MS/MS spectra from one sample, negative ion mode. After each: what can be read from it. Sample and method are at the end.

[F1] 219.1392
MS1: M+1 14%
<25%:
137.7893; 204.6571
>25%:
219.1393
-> Ion formula C14H19O2-; adduct and structure open. This scan alone may not settle the call. Retention 352 s.

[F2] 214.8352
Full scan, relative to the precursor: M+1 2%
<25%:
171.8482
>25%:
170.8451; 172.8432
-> Likely Dibromoacetic acid, O=C(O)C(Br)Br (C2H2Br2O2, [M-H]-). Retention 32 s.
Fragment ions: m/z 170.8451 CHBr2- (loss of CO2)
Chance of each structure for C2H2Br2O2 [M-H]-: Dibromoacetic acid, O=C(O)C(Br)Br: 0.81; other: 0.19

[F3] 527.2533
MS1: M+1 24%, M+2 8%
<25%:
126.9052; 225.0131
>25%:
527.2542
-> Ion formula C23H43O11S-; adduct and structure open. This scan alone may not settle the call. Retention 397 s.

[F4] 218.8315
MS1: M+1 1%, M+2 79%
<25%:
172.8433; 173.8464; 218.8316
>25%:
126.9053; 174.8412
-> Likely inorganic or metal-containing ion. Retention 31 s.

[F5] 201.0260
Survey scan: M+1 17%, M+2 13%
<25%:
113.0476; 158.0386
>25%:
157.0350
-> Tentative composition C5H5N4O5-. This scan alone may not settle the call. Retention 40 s.

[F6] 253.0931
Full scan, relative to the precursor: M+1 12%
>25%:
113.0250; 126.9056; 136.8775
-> Tentative composition C9H17O8-. Some main peaks are unassigned, so the spectrum may be mixed. Retention 25 s.

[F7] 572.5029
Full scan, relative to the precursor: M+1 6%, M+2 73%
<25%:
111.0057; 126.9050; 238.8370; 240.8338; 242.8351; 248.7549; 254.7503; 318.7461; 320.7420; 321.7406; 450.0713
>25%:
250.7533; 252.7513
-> Likely inorganic or metal-containing ion. Retention 373 s.

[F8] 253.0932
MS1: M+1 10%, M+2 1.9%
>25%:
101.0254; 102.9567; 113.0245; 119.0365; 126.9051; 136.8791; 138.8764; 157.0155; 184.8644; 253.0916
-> Ion formula C9H17O8-; adduct and structure open. This scan alone may not settle the call. Some main peaks are unassigned, so the spectrum may be mixed. Retention 27 s.

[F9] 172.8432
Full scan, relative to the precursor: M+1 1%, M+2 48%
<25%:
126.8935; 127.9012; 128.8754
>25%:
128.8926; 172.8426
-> Likely inorganic or metal-containing ion. Retention 31 s.

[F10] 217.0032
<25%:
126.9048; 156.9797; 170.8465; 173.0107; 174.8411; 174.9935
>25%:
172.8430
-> Likely inorganic or metal-containing ion. The spectrum may be mixed. Retention 36 s.

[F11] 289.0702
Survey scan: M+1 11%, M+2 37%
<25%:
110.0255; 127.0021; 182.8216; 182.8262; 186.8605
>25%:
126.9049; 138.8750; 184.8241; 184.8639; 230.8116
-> Ion formula C9H18ClO8-; adduct and structure open. Another ion of the same compound would help confirm this. Some main peaks are unassigned, so the spectrum may be mixed. Retention 28 s.

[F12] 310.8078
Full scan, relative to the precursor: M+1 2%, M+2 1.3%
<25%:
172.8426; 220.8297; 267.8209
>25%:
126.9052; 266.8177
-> Likely inorganic or metal-containing ion. Retention 31 s.

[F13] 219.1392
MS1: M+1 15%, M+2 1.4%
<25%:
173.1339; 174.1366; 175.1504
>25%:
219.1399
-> Ion formula C14H19O2-; adduct and structure open. This scan alone may not settle the call. Retention 349 s.

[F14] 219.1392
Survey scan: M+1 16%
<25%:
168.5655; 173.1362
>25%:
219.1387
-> Ion formula C14H19O2-; adduct and structure open. This scan alone may not settle the call. Retention 350 s.

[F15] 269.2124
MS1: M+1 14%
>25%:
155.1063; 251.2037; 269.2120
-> Ion formula C16H29O3-; adduct and structure open. This scan alone may not settle the call. Retention 381 s.

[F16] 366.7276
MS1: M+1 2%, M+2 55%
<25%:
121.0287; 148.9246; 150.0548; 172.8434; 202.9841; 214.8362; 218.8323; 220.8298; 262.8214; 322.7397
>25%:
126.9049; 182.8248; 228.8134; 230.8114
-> Likely inorganic or metal-containing ion. Retention 31 s.

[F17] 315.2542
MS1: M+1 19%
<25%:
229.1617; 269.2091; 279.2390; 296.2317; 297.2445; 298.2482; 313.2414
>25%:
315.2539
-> Tentatively 9,10-Dihydroxystearic acid, CCCCCCCCC(O)C(O)CCCCCCCC(=O)O or a related isomer (C18H36O4, [M-H]-). Retention 384 s.

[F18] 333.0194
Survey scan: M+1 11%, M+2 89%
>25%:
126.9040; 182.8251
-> Tentative composition C9H18BrO8-. Retention 25 s.
Fragment ions: m/z 126.9040 BrO3-

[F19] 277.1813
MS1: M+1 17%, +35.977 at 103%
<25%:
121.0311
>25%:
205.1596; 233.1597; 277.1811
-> Ion formula C17H25O3-; adduct and structure open. This scan alone may not settle the call. Retention 370 s.

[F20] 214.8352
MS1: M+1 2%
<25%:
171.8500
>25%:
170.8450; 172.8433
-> Likely Dibromoacetic acid, O=C(O)C(Br)Br (C2H2Br2O2, [M-H]-). Class: Carboxylic acids and derivatives. Retention 30 s.
Fragment ions: m/z 170.8450 CHBr2- (loss of CO2)
Chance of each structure for C2H2Br2O2 [M-H]-: Dibromoacetic acid, O=C(O)C(Br)Br: 0.81; other: 0.19

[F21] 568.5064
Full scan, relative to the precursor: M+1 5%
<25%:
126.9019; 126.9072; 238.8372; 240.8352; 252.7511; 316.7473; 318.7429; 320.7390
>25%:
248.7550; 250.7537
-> Likely inorganic or metal-containing ion. Retention 373 s.

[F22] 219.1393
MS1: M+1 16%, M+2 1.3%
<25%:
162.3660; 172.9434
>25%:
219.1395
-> Ion formula C14H19O2-; adduct and structure open. This scan alone may not settle the call. Retention 348 s.

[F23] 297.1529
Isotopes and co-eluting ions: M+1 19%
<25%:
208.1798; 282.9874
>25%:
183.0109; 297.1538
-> Ion formula C16H25O3S-; adduct and structure open. This scan alone may not settle the call. Retention 397 s.

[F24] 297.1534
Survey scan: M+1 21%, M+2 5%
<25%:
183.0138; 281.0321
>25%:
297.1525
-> Ion formula C16H25O3S-; adduct and structure open. This scan alone may not settle the call. Retention 398 s.

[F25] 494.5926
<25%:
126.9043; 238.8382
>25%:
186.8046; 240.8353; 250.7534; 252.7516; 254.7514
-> Likely inorganic or metal-containing ion. Retention 338 s.

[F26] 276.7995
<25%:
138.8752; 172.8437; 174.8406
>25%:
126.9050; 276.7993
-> Likely inorganic or metal-containing ion. This scan alone may not settle the call. Retention 29 s.

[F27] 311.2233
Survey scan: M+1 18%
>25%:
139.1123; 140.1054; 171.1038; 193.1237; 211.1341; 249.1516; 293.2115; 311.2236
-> Likely formula C18H32O4 ([M-H]-, ion C18H31O4-). Retention 380 s.

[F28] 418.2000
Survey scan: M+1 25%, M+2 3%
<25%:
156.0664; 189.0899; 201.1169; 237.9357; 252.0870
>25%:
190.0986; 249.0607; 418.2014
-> Likely formula C22H25N7O2 ([M-H]-, ion C22H24N7O2-). This scan alone may not settle the call. Retention 325 s.
Fragment ions: m/z 189.0899 C8H9N6-; m/z 190.0986 C10H12N3O-; m/z 201.1169 C13H15NO-•; m/z 418.2014 C22H24N7O2- (precursor)
Chance of each structure for C22H25N7O2 [M-H]-: Cn1cc(-c2[nH]c3cc(NC(=O)C(N)C4CCCCC4)cc4c3c2C=NNC4=O)cn1: 0.28; Cc1n[nH]c(C)c1Cc1c(C(=O)N2CCC(c3ccnc4ccnn34)CC2)noc1C: 0.04; other: 0.68

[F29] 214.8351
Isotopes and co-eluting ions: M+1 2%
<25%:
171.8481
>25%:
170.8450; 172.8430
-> Likely Dibromoacetic acid, O=C(O)C(Br)Br (C2H2Br2O2, [M-H]-). Class: Carboxylic acids and derivatives. Retention 29 s.
Fragment ions: m/z 170.8450 CHBr2- (loss of CO2)
Chance of each structure for C2H2Br2O2 [M-H]-: Dibromoacetic acid, O=C(O)C(Br)Br: 0.81; other: 0.19

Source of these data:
Organism or sample type: Asparagopsis taxiformis
Mass spectrometer: Bruker timsTOF
Study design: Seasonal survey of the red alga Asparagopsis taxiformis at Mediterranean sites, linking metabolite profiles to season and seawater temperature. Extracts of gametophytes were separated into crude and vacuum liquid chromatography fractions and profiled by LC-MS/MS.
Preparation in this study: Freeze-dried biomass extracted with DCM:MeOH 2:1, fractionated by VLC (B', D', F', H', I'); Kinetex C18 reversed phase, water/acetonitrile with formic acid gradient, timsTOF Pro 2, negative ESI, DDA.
Material: gametophyte thalli
Sampling year: 2021
Time: Summer
Run details: chromatography: Reversed phase; Phenomenex Kinetex C18 (50 x 2.1mm,1.7um)
Project: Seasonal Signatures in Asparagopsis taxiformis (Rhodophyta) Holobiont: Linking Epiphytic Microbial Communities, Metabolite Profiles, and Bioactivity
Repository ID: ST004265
